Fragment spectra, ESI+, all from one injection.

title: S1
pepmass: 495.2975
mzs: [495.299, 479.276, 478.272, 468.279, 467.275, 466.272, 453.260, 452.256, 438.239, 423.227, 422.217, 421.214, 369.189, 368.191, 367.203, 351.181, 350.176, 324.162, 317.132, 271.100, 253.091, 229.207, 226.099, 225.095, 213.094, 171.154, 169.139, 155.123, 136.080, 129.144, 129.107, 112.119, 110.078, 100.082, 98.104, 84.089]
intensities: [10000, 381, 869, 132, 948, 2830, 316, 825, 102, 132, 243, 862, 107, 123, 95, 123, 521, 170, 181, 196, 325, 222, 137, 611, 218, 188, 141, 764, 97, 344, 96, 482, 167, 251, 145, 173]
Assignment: C28H39N4O4+; most likely C28H38N4O4 as [M+H]+. No structure assigned. Confidence 0.77. RT 3.2 min.
Peak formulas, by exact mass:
- 324.162: C20H22NO3+ (loss of C8H17N3O)
- 350.176: C22H24NO3+ (loss of C6H15N3O)
- 421.214: C25H29N2O4+ (loss of C3H10N2)
- 423.227: C25H31N2O4+ (loss of C3H8N2)
- 452.256: C26H34N3O4+ (loss of C2H5N)
- 466.272: C27H36N3O4+ (loss of CH3N)
- 478.272: C28H36N3O4+ (loss of NH3)
- 495.299: C28H39N4O4+ precursor
Structure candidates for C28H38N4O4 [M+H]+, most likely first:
- O=C1CC2NCCCNCCCCN(CCCN1)C(=O)CCc1ccc(O)c(c1)Oc1ccc2cc1 (in silico), p=0.17
- other, p=0.83

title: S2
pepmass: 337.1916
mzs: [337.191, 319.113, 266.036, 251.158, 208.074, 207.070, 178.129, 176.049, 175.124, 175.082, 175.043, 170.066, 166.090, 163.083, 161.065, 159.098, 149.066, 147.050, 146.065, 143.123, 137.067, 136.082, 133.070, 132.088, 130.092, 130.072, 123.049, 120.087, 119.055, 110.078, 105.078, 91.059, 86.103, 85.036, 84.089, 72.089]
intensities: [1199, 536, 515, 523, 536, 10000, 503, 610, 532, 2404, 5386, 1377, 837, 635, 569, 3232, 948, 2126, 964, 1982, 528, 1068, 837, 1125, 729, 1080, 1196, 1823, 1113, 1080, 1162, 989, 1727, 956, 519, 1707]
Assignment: Best ion formula, uncertain: C21H25N2O2+. A better scan would help confirm this. Some main peaks are unassigned, so the spectrum may be mixed. RT 3.2 min.

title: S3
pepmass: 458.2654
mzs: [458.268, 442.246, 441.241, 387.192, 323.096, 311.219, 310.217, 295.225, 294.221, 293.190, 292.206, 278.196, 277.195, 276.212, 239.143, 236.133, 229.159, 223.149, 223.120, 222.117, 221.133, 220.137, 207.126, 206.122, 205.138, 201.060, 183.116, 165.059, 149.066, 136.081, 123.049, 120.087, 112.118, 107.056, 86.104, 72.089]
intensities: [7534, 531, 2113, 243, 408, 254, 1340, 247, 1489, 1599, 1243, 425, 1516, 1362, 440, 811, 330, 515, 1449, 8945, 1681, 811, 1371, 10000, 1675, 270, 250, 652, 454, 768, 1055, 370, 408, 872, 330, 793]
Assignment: C25H36N3O5+; most likely C25H35N3O5 as [M+H]+. No structure assigned. Confidence 0.95. RT 3.2 min.
Peak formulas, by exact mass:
- 221.133: C17H17+
- 223.149: C17H19+
- 441.241: C25H33N2O5+ (loss of NH3)
- 458.268: C25H36N3O5+ precursor

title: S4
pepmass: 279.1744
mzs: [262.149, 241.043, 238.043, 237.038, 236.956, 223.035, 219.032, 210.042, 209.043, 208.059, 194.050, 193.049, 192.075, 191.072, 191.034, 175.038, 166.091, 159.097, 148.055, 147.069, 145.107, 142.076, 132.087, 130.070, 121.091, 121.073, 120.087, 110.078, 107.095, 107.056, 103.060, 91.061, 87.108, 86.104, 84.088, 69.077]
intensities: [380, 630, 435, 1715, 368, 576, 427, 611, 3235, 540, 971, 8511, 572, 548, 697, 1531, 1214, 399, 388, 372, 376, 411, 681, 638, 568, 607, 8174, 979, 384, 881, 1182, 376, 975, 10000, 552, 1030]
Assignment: Best ion formula, uncertain: C15H23N2O3+. A better scan would help confirm this. Some main peaks are unassigned, so the spectrum may be mixed. RT 3.2 min.

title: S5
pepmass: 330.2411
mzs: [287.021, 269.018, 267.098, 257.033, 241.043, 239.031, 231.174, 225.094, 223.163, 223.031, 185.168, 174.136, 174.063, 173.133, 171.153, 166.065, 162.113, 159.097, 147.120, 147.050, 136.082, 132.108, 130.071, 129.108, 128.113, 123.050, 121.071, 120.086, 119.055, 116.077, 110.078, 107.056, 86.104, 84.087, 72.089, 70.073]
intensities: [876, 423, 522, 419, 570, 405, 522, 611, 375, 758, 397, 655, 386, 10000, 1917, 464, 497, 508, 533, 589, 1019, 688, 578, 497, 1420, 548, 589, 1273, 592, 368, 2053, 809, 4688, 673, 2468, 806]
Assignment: Best ion formula, uncertain: C16H32N3O4+. A better scan would help confirm this. Some main peaks are unassigned, so the spectrum may be mixed. RT 3.3 min.

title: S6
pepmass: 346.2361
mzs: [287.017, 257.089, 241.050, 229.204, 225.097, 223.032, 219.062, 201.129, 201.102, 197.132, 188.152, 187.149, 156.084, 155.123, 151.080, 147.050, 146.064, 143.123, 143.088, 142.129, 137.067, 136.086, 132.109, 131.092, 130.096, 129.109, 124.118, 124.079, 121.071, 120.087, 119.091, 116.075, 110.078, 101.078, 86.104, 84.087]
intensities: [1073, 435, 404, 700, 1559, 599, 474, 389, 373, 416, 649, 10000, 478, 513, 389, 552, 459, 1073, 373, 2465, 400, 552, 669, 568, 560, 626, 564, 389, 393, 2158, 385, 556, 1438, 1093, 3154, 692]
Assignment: C16H32N3O5+; most likely C16H31N3O5 as [M+H]+. No structure assigned. RT 3.3 min.

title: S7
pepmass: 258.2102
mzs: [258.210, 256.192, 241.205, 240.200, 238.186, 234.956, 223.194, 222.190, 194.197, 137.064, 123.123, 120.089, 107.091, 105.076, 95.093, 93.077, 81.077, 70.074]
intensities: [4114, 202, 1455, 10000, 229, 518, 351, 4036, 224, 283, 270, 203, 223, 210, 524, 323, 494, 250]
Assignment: Best ion formula, uncertain: C14H28NO3+. A better scan would help confirm this. RT 3.3 min.

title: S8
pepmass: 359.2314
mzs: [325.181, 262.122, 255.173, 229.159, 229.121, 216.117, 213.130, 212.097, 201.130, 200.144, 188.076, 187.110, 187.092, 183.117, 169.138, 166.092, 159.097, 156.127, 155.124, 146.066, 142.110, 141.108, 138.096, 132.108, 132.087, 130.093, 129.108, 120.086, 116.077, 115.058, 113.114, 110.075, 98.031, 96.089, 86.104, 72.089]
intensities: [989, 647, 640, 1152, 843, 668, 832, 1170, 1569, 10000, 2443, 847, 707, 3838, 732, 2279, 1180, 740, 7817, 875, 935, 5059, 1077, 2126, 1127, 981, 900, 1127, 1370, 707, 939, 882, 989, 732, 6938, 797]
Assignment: Best ion formula, uncertain: C16H31N4O5+. A better scan would help confirm this. Some main peaks are unassigned, so the spectrum may be mixed. RT 3.3 min.

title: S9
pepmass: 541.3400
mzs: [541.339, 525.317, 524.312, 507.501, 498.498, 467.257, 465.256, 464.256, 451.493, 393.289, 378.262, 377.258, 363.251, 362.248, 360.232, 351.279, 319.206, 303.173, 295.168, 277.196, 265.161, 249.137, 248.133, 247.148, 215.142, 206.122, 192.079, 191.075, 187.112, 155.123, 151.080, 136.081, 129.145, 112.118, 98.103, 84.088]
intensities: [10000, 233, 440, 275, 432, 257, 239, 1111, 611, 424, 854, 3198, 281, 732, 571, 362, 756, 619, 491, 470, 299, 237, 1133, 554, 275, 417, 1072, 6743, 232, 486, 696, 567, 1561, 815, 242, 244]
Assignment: C30H45N4O5+; most likely C30H44N4O5 as [M+H]+. No structure assigned. Confidence 0.74. RT 3.3 min.
Peak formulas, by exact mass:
- 247.148: C19H19+
- 265.161: C19H21O+
- 277.196: C21H25+
- 295.168: C15H23N2O4+
- 303.173: C17H23N2O3+
- 464.256: C27H34N3O4+ (loss of C3H11NO)
- 524.312: C30H42N3O5+ (loss of NH3)
- 541.339: C30H45N4O5+ precursor

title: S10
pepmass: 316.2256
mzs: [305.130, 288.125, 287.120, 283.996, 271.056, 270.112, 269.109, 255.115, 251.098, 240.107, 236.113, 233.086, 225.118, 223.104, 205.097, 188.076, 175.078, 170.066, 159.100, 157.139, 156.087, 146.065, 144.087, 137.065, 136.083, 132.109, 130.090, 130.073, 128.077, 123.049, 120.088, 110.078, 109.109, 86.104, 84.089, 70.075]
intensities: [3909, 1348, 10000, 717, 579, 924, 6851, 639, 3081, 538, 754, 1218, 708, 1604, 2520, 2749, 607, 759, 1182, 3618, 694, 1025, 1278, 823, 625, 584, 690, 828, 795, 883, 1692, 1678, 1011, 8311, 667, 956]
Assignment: Best ion formula, uncertain: C15H30N3O4+. A better scan would help confirm this. Some main peaks are unassigned, so the spectrum may be mixed. RT 3.3 min.

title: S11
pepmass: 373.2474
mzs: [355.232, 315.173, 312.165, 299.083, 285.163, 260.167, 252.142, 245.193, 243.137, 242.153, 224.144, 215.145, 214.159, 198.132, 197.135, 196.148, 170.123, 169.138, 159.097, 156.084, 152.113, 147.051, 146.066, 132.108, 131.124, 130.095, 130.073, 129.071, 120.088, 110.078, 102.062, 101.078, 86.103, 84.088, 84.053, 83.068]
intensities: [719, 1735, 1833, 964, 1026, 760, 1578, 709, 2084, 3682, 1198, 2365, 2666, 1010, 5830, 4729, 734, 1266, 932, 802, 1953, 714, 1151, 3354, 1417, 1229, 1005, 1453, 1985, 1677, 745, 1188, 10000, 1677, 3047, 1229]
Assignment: Composition C17H33N4O5+; not identified further. A better scan would help confirm this. RT 3.4 min.

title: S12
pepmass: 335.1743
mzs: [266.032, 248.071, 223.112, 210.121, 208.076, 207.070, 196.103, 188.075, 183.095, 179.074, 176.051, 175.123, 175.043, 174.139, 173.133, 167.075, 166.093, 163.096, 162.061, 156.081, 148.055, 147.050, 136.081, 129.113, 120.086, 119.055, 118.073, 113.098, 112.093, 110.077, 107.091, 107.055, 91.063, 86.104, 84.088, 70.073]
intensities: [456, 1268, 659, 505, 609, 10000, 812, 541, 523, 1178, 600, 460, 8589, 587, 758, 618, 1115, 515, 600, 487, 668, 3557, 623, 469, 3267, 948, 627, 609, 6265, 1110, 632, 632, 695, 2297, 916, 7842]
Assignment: Best ion formula, uncertain: C16H23N4O4+. A better scan would help confirm this. RT 3.4 min.

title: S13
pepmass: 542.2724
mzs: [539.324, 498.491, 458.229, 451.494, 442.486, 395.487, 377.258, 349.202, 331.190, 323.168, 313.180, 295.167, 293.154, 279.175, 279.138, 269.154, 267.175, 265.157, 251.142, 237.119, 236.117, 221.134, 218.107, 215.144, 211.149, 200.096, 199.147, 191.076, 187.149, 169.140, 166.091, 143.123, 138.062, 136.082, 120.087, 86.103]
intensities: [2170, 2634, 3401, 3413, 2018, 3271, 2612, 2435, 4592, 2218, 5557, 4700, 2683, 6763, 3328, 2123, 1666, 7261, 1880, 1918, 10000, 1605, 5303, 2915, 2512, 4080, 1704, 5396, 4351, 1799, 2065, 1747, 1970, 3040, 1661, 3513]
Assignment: C25H40N3O10+; most likely C25H39N3O10 as [M+H]+. No structure assigned. Confidence 0.78. RT 3.4 min.
Peak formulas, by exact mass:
- 187.149: C14H19+
- 199.147: C15H19+
- 211.149: C16H19+
- 215.144: C15H19O+
- 221.134: C17H17+
- 251.142: C13H19N2O3+
- 265.157: C14H21N2O3+
- 295.167: C15H23N2O4+
- 458.229: C24H32N3O6+ (loss of CH8O4)
Structure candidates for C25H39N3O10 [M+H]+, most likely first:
- CC(C)CC(NC(=O)C(NCC(=O)C(O)C(O)C(O)CO)C(C)O)C(=O)NC(Cc1ccccc1)C(=O)O (in silico), p=0.11
- CCC(C)C(NC(=O)C(NCC(=O)C(O)C(O)C(O)CO)C(C)O)C(=O)NC(Cc1ccccc1)C(=O)O (in silico), p=0.07
- other, p=0.82

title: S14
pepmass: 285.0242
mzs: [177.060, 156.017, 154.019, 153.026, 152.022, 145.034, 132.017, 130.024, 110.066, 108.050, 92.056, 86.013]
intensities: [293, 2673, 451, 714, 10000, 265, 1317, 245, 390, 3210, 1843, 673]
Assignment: Best ion formula, uncertain: C10H10ClN4O2S+. RT 3.5 min.

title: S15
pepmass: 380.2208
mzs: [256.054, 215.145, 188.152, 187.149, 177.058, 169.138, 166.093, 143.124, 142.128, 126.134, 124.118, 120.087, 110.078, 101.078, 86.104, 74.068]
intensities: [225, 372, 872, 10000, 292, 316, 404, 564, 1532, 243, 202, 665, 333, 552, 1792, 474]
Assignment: C19H30N3O5+; most likely C19H29N3O5 as [M+H]+. No structure assigned. Class: Polypeptides. Confidence 0.92. RT 3.5 min.
Peak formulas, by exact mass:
- 187.149: C14H19+ (loss of C5H11N3O5)
Structure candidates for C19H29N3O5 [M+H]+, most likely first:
- Thr-Leu-Phe, CC(C)CC(NC(=O)C(N)C(C)O)C(=O)NC(Cc1ccccc1)C(=O)O, p=0.12
- Thr-Ile-Phe, CCC(C)C(NC(=O)C(N)C(C)O)C(=O)NC(Cc1ccccc1)C(=O)O, p=0.11
- other, p=0.77

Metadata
Organism: Mus musculus
Acquired on: impact
Latitude and longitude as deposited: 32.84 N, 117.26 W
Extract: 50% methanol
Time: day 14 post-infection
Method: LC-MS C18 positive ESI, maXis Impact
Material: feces
Treatment: Trypanosoma cruzi infection (CL+Luc)
Health: Chagas disease (infected)
Infection phase: post
Repository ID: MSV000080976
